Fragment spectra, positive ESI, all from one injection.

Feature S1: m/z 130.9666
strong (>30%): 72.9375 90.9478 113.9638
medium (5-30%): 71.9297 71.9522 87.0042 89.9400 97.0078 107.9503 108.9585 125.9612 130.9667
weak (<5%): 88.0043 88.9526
Reads as inorganic or metal-containing ion. Elutes at 0.8 min.

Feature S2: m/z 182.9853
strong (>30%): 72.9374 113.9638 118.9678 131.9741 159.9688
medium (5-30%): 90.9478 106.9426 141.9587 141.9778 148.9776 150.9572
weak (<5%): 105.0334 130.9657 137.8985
Reads as inorganic or metal-containing ion. Elutes at 1.1 min.

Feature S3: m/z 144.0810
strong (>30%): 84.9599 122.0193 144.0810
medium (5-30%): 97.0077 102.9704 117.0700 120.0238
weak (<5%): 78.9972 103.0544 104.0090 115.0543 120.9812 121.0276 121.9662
Tentative composition C10H10N+. This spectrum alone may not be enough to confirm it. Elutes at 1.3 min.

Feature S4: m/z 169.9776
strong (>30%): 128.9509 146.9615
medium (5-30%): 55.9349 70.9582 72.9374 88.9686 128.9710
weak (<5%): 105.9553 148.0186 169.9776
Reads as inorganic or metal-containing ion. Elutes at 0.9 min.

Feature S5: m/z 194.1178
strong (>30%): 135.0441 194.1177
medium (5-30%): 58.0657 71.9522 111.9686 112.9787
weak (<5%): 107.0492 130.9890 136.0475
Likely formula C11H16NO2 ([M]+, ion C11H16NO2+). Elutes at 1.1 min.
Possible structures for C11H16NO2 [M]+ (probability): (4-carboxyphenyl)methyl-trimethylazanium, C[N+](C)(C)Cc1ccc(C(=O)O)cc1 48%; (3-carboxyphenyl)methyl-trimethylazanium, C[N+](C)(C)Cc1cccc(C(=O)O)c1 3%; something else 49%
Fragment ions: 194.1177 C11H16NO2+ (precursor); 135.0441 C8H7O2+ (C3H9N lost); 107.0492 C7H7O+ (C4H9NO lost); 58.0657 C3H8N+ (C8H8O2 lost)

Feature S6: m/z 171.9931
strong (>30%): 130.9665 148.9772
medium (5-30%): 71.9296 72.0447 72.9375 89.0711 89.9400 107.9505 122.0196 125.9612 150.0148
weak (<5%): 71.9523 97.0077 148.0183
Reads as inorganic or metal-containing ion. Elutes at 1.4 min.

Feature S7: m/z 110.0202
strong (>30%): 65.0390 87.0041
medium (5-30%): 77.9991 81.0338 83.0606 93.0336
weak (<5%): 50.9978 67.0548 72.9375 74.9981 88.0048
Probably not a sample metabolite as such: magnesium adduct ion, MgC2H4N3O+. This scan alone may not settle the call. Elutes at 0.8 min.

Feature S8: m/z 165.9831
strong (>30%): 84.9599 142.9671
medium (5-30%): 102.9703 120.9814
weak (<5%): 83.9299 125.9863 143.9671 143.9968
Reads as inorganic or metal-containing ion. Elutes at 1.5 min.

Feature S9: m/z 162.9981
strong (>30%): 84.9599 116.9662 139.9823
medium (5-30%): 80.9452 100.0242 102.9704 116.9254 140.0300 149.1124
Reads as inorganic or metal-containing ion. Elutes at 1.1 min.

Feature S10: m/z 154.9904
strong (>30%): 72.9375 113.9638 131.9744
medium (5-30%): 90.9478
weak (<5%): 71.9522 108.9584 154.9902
Reads as inorganic or metal-containing ion. Elutes at 1.2 min.

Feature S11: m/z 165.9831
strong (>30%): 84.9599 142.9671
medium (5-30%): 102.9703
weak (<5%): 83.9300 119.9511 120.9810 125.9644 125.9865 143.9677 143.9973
Reads as inorganic or metal-containing ion. Elutes at 0.9 min.

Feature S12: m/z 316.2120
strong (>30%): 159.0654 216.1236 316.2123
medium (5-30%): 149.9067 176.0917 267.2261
Likely formula C16H29NO5 ([M+H]+, ion C16H30NO5+). Elutes at 1.4 min.
Possible structures for C16H29NO5 [M+H]+ (probability): C=C(CC(=O)OC)OOCCN1C(C)(C)CC(O)CC1(C)C 15%; COC(=O)CCC(=O)OCCN1C(C)(C)CC(O)CC1(C)C 7%; something else 78%
Fragment ions: 316.2123 C16H30NO5+ (precursor); 216.1236 C10H18NO4+ (C6H12O lost); 176.0917 C7H14NO4+ (C9H16O lost); 159.0654 C7H11O4+ (C9H19NO lost)

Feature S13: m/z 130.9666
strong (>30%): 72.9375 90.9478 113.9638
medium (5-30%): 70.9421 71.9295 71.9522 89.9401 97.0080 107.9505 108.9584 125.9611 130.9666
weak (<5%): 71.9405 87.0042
Reads as inorganic or metal-containing ion. Elutes at 1.3 min.

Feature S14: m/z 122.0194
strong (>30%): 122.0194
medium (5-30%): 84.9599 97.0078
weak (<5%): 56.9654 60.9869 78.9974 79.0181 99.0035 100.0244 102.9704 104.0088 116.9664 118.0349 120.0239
Precursor loses H2O to 104.0088. Formula: undetermined. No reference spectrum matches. Elutes at 1.3 min.

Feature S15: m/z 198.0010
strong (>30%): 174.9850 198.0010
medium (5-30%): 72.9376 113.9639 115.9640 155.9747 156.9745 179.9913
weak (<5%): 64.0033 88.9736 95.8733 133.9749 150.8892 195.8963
Reads as inorganic or metal-containing ion. Elutes at 1.2 min.

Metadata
Instrument: Q Exactive
Method: C18 reversed-phase UHPLC, Q Exactive, LC-MS/MS
Run type: standard
Material: Sigma chemical standard mixture
Dataset: ONR - Primary - Standards
Keywords: metabolomics, ONR, SEED, Standards
